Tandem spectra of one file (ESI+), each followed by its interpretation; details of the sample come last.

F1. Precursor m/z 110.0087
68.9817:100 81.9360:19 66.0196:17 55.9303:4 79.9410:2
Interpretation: Reads as inorganic or metal-containing ion.

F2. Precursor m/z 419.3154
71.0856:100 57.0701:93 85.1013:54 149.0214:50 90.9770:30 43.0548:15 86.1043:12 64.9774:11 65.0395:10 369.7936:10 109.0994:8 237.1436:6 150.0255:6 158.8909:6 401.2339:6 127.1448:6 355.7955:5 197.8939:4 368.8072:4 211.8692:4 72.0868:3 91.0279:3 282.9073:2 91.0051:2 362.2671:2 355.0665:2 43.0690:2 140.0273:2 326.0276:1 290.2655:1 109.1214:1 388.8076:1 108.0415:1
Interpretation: Tentative composition C26H43O4+. This spectrum alone may not be enough to confirm it.
Peak assignments: 43.0548: C3H7+ | 57.0701: C4H9+ | 71.0856: C5H11+ | 85.1013: C6H13+

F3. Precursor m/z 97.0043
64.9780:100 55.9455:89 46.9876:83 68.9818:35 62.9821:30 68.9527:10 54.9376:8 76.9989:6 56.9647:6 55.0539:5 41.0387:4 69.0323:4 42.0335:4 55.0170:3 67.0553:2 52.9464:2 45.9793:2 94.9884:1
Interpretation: Reads as inorganic or metal-containing ion.

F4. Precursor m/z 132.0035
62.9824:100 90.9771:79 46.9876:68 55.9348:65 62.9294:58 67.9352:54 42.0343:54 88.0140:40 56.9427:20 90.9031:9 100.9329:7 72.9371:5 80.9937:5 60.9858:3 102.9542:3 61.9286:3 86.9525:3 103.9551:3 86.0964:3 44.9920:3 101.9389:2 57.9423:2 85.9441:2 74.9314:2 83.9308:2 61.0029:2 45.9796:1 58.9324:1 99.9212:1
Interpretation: Reads as inorganic or metal-containing ion.

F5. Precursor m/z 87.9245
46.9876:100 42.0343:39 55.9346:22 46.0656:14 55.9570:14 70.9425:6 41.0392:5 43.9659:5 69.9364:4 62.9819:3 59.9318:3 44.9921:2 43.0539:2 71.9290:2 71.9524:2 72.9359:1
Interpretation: Reads as inorganic or metal-containing ion.

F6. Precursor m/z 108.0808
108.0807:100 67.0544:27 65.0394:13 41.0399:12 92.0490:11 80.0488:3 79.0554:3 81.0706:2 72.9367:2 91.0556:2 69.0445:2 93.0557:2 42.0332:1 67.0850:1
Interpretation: Tentative composition C7H10N+. This spectrum alone may not be enough to confirm it.
Peak assignments: 65.0394: C5H5+ (C2H5N lost) | 67.0544: C5H7+ (C2H3N lost) | 80.0488: C5H6N+ (C2H4 lost) | 81.0706: C6H9+ (HCN lost) | 92.0490: C6H6N+ (CH4 lost) | 108.0807: C7H10N+ precursor

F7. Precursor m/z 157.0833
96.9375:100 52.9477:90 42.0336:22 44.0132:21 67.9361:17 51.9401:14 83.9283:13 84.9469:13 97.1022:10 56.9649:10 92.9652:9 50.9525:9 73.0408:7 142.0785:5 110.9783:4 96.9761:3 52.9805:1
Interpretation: Reads as inorganic or metal-containing ion.

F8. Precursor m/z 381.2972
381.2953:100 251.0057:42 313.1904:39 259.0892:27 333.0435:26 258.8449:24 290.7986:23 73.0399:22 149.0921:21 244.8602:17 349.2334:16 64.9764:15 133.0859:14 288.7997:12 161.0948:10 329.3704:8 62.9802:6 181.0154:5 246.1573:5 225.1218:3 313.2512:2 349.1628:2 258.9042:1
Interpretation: Low-mass fragments fit 149.0921 C5H13N2O3+, 133.0859 C6H13O3+, 73.0399 C2H5N2O+. Often a marker: 133.0859 (polyethylene glycol unit); isomers are possible.

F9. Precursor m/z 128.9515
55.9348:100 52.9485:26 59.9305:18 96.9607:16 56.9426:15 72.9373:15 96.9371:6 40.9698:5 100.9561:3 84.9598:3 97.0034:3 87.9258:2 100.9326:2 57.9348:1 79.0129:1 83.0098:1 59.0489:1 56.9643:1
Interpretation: Reads as inorganic or metal-containing ion.

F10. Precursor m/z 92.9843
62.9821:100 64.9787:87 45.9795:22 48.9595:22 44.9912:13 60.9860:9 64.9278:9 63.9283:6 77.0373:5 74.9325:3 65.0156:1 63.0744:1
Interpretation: Reads as inorganic or metal-containing ion.

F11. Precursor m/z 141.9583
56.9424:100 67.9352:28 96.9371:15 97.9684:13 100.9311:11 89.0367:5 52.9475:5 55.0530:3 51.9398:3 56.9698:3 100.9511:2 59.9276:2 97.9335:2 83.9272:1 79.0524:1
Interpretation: Reads as inorganic or metal-containing ion.

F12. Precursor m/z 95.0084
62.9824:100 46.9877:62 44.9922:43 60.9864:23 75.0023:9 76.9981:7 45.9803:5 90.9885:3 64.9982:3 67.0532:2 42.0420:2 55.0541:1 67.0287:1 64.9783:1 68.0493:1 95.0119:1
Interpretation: Reads as inorganic or metal-containing ion.

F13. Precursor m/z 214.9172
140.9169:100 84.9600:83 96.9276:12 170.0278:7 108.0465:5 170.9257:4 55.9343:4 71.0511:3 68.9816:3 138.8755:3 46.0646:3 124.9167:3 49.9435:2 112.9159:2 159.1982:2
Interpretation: Reads as inorganic or metal-containing ion.

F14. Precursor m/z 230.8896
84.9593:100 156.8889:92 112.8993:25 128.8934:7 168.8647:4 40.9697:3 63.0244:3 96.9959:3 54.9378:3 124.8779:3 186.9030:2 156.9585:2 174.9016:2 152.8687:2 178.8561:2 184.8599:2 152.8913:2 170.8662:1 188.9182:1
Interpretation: Reads as inorganic or metal-containing ion.

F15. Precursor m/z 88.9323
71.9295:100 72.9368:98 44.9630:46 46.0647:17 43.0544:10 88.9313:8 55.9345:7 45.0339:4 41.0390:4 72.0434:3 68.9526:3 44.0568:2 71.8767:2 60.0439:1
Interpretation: Reads as inorganic or metal-containing ion.

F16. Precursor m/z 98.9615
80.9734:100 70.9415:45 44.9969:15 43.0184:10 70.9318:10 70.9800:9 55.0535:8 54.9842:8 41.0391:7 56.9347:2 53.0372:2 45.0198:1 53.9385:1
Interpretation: Reads as inorganic or metal-containing ion.

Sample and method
Organism: Homo sapiens
Mass spectrometer: 6545 Q-TOF LC/MS
Study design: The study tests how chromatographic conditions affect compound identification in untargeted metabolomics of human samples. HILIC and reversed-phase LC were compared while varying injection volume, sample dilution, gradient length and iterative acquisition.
Project: Metabolomics Workbench ST001753 - GNPS Modifying Chromatography Conditions for Improved Unknown Feature Identification in Untargeted Metabolomics
Keywords: GNPS
Accession: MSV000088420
